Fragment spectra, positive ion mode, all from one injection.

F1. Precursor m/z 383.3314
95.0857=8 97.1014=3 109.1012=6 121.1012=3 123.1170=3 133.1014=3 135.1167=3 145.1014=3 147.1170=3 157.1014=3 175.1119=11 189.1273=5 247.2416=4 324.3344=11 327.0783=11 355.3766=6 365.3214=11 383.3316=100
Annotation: Best ion formula, uncertain: C27H43O+. It comes off at 2267 s.
Possible structures for C27H42O [M+H]+ (probability): Cholest-4,6-Dien-3-One, CC(C)CCCC(C)C1CCC2C3C=CC4=CC(=O)CCC4(C)C3CCC12C 30%; CC(C)CCCC(C)C1CCC2C3=CC(=O)C45CC4CCC5(C)C3CCC21C 5%; other 65%
Assigned peaks: 95.0857 C7H11+; 97.1014 C7H13+; 109.1012 C8H13+; 121.1012 C9H13+; 123.1170 C9H15+; 133.1014 C10H13+; 135.1167 C10H15+; 145.1014 C11H13+; 147.1170 C11H15+; 157.1014 C12H13+; 175.1119 C12H15O+; 189.1273 C13H17O+; 247.2416 C18H31+; 365.3214 C27H41+ (H2O lost); 383.3316 C27H43O+ (precursor)

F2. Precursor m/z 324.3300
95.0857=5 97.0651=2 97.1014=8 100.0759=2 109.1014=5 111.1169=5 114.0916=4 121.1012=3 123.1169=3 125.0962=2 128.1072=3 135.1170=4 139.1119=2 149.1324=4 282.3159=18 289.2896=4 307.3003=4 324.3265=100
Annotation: Small ions: 123.1169 C9H15+, 121.1012 C9H13+, 111.1169 C8H15+, 109.1014 C8H13+, 97.1014 C7H13+, 97.0651 C6H9O+, 95.0857 C7H11+. It comes off at 2227 s.

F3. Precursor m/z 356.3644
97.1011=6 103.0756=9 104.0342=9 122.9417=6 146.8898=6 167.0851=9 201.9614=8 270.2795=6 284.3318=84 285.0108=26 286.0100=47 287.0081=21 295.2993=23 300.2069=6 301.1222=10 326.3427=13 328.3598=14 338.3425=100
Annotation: Small ions: 104.0342 C3H6NO3+, 97.1011 C7H13+. It comes off at 2301 s.

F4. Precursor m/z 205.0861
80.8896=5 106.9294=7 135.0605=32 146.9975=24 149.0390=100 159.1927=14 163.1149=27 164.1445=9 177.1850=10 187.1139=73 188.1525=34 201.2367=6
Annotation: Best ion formula, uncertain: C12H13O3+. Some main peaks are unassigned, so the spectrum may be mixed. It comes off at 2230 s.

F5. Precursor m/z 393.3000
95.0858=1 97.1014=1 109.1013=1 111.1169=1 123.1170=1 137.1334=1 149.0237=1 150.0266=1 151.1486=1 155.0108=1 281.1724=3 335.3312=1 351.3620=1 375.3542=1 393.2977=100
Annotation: Small ions: 151.1486 C11H19+, 137.1334 C10H17+, 123.1170 C9H15+, 111.1169 C8H15+, 109.1013 C8H13+, 97.1014 C7H13+, 95.0858 C7H11+. It comes off at 2243 s.

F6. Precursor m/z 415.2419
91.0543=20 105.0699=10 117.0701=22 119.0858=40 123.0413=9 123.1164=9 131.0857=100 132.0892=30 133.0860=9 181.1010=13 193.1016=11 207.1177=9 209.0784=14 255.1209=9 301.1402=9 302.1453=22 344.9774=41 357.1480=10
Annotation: Small ions: 131.0857 C10H11+, 123.1164 C9H15+, 119.0858 C9H11+, 117.0701 C9H9+, 105.0699 C8H9+, 91.0543 C7H7+. Possible markers: 91.0543 (benzyl or tropylium). It comes off at 2395 s.

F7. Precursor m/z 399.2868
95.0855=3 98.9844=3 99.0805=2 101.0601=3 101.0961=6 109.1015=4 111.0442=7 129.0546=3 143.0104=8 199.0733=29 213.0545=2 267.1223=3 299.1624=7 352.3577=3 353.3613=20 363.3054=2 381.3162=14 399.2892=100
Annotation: Best ion formula, uncertain: C24H40NaO3+. It comes off at 2295 s.
Assigned peaks: 95.0855 C7H11+; 99.0805 C6H11O+; 101.0601 C5H9O2+; 101.0961 C6H13O+; 109.1015 C8H13+; 111.0442 C6H7O2+; 129.0546 C6H9O3+; 143.0104 C7H4NaO2+; 199.0733 C11H12NaO2+; 299.1624 C17H24NaO3+; 399.2892 C24H40NaO3+ (precursor)

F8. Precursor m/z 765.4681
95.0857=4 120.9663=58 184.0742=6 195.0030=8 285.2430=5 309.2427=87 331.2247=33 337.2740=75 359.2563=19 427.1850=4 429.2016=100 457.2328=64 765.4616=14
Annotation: Best ion formula, uncertain: C40H71NaO10P+. It comes off at 2366 s.
Assigned peaks: 95.0857 C7H11+; 195.0030 C3H9NaO6P+; 285.2430 C17H33O3+; 309.2427 C19H33O3+; 331.2247 C19H32NaO3+; 337.2740 C21H37O3+; 359.2563 C21H36NaO3+; 427.1850 C19H33NaO7P+; 429.2016 C19H35NaO7P+; 457.2328 C21H39NaO7P+; 765.4616 C40H71NaO10P+ (precursor)

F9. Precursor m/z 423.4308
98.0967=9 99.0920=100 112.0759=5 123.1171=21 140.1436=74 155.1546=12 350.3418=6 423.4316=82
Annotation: Tentatively N-(2,2,6,6-tetramethylpiperidin-4-yl)octadecanamide, CCCCCCCCCCCCCCCCCC(=O)NC1CC(C)(C)NC(C)(C)C1 or a related isomer (C27H54N2O, [M+H]+). It comes off at 2300 s.
Possible structures for C27H54N2O [M+H]+ (probability): N-(2,2,6,6-tetramethylpiperidin-4-yl)octadecanamide, CCCCCCCCCCCCCCCCCC(=O)NC1CC(C)(C)NC(C)(C)C1 65%; other 35%
Assigned peaks: 98.0967 C6H12N+; 99.0920 C5H11N2+; 112.0759 C6H10NO+; 123.1171 C9H15+; 140.1436 C9H18N+; 155.1546 C9H19N2+; 350.3418 C23H44NO+ (C4H11N lost); 423.4316 C27H55N2O+ (precursor)

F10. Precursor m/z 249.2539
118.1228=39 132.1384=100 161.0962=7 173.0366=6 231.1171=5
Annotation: Small ions: 132.1384 C7H18NO+, 118.1228 C6H16NO+. It comes off at 2335 s.

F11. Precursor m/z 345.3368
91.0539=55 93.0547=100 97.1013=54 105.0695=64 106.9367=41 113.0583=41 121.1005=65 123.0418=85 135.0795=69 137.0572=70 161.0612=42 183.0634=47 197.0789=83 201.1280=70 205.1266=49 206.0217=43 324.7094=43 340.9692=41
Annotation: Best ion formula, uncertain: C21H45O3+. A better scan would help confirm this. It comes off at 2362 s.

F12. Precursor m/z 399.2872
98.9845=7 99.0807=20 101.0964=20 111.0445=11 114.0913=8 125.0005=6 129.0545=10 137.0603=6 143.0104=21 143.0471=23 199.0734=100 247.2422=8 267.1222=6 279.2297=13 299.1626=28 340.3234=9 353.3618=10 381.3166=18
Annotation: Candidate ion formulas, none certain: C24H40NaO3+ (76% of fragment height). Small ions: 111.0445 C6H7O2+, 101.0964 C6H13O+, 99.0807 C6H11O+. It comes off at 2214 s.

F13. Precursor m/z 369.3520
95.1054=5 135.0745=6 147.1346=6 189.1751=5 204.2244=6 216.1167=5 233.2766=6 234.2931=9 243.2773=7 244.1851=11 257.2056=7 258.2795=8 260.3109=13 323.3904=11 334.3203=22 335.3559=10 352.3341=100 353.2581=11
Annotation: The ion is C27H45+. A better scan would help confirm this. Some main peaks are unassigned, so the spectrum may be mixed. It comes off at 2280 s.

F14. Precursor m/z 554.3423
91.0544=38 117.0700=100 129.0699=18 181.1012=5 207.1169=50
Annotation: Candidate ion formulas, none certain: C30H53NO4PS+ (83% of fragment height). If right, neutral C30H52NO4PS, [M+H]+. Under C30H53NO4PS+: peaks explained: 207.1169 C16H15+, 181.1012 C14H13+, 129.0699 C10H9+, 117.0700 C9H9+, 91.0544 C7H7+. It comes off at 2246 s.

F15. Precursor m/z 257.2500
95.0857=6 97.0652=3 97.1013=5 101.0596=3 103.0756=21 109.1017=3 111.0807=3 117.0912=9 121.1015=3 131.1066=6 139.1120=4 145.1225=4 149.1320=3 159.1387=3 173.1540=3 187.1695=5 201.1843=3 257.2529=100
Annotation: Best ion formula, uncertain: C16H33O2+. It comes off at 2235 s.
Possible structures for C16H32O2 [M+H]+ (probability): Methyl pentadecanoate, CCCCCCCCCCCCCCC(=O)OC 18%; other 82%
Assigned peaks: 95.0857 C7H11+; 97.0652 C6H9O+; 97.1013 C7H13+; 101.0596 C5H9O2+; 103.0756 C5H11O2+; 109.1017 C8H13+; 111.0807 C7H11O+; 117.0912 C6H13O2+; 121.1015 C9H13+; 131.1066 C7H15O2+; 139.1120 C9H15O+; 145.1225 C8H17O2+; 159.1387 C9H19O2+ (C7H14 lost); 173.1540 C10H21O2+ (C6H12 lost); 187.1695 C11H23O2+ (C5H10 lost); 201.1843 C12H25O2+ (C4H8 lost)

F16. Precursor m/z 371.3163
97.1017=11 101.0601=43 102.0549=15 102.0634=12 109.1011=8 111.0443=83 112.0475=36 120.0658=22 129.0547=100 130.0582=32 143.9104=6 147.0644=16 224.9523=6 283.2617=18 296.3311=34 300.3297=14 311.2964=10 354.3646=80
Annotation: The ion is C22H43O4+. It comes off at 2238 s.

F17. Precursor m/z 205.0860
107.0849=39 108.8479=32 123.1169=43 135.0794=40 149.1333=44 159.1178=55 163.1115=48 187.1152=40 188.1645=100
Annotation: Best ion formula, uncertain: C12H13O3+. This spectrum alone may not be enough to confirm it. It comes off at 2291 s.

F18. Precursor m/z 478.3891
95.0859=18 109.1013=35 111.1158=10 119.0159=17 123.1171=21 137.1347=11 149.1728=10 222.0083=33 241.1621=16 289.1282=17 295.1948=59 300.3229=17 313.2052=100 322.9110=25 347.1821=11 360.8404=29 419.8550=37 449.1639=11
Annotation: Best ion formula, uncertain: C29H52NO4+. It comes off at 2314 s.

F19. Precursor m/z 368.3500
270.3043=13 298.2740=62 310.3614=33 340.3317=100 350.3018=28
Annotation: The ion is C23H46NO2+. A better scan would help confirm this. It comes off at 2225 s.

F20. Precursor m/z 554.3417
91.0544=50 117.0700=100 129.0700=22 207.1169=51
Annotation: Small ions: 129.0700 C10H9+, 117.0700 C9H9+, 91.0544 C7H7+. Possible markers: 91.0544 (benzyl or tropylium). It comes off at 2333 s.

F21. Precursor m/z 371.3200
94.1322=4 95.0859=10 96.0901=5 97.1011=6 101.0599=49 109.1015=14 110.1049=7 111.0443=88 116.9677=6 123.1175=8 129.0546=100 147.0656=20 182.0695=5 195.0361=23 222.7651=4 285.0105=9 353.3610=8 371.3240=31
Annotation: Small ions: 123.1175 C9H15+, 109.1015 C8H13+, 97.1011 C7H13+, 95.0859 C7H11+. It comes off at 2278 s.

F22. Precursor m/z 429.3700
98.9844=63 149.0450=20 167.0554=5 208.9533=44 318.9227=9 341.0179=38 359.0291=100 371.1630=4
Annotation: Likely siloxane background ion. It comes off at 2265 s.

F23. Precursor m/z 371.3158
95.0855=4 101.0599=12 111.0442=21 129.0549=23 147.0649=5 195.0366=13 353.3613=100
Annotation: Best ion formula, uncertain: C22H43O4+. It comes off at 2344 s.

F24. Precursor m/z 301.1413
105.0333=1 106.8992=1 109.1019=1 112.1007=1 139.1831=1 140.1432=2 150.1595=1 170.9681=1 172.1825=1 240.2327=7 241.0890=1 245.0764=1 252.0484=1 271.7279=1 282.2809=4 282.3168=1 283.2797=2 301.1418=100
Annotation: Best ion formula, uncertain: C16H22NaO4+. A better scan would help confirm this. It comes off at 2233 s.

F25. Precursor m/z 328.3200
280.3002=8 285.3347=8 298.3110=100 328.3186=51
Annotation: C20H42NO2+; most likely C20H41NO2 as [M+H]+. No structure assigned. It comes off at 2331 s.
Possible structures for C20H41NO2 [M+H]+ (probability): NAE 18:0, CCCCCCCCCCCCCCCCCC(=O)NCCO 41%; N,N-Dimethylsphingosine, CCCCCCCCCCCCCC=CC(O)C(CO)N(C)C 3%; other 56%
Assigned peaks: 280.3002 C19H38N+ (CH4O2 lost); 298.3110 C19H40NO+ (CH2O lost); 328.3186 C20H42NO2+ (precursor)

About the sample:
Organism or sample type: Homo sapiens
MS platform: LTQ Orbitrap Velos
Study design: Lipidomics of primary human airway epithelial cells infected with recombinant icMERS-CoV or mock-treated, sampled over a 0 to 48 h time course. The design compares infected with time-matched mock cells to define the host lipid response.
Material: primary human airway epithelial cells
Treatment: mock infection
Method: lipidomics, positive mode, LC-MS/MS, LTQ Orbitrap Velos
Time: 0 h
Extract: MPLEx chloroform/methanol, lipid phase
Project: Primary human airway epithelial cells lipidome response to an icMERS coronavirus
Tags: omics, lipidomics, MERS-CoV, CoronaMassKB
